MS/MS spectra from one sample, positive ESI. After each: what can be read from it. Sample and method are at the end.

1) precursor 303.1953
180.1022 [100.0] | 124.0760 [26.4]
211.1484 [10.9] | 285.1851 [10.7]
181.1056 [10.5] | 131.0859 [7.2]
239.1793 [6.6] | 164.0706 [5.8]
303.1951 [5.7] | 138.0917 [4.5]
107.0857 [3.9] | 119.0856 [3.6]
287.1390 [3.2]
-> The ion is C19H27O3+. This scan alone may not settle the call. Much of the strong signal is not assigned to this ion. It comes off at 3.2 min.

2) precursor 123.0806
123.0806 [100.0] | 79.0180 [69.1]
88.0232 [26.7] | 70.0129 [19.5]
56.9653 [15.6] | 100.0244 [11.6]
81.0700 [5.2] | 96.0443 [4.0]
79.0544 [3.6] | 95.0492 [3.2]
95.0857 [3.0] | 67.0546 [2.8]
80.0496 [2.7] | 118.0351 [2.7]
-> Fragments: 95.0857 C7H11+, 95.0492 C6H7O+, 81.0700 C6H9+, 79.0544 C6H7+, 79.0180 C5H3O+, 67.0546 C5H7+. C8H11O+; most likely C8H10O as [M+H]+. No structure assigned. It comes off at 3.2 min.

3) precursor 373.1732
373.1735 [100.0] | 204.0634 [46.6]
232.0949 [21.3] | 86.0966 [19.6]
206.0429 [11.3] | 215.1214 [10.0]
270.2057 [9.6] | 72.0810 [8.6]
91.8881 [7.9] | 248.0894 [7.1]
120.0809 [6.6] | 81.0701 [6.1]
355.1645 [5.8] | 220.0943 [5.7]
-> Best ion formula, uncertain: C18H26N2NaO5+. Estimated probability 0.57. It comes off at 3.2 min.
Structure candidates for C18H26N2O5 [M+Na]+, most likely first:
0.22 CCC(CC)Nc1cc(C(=O)O)ccc1N1C(=O)CCC1(CO)CO
0.78 not listed
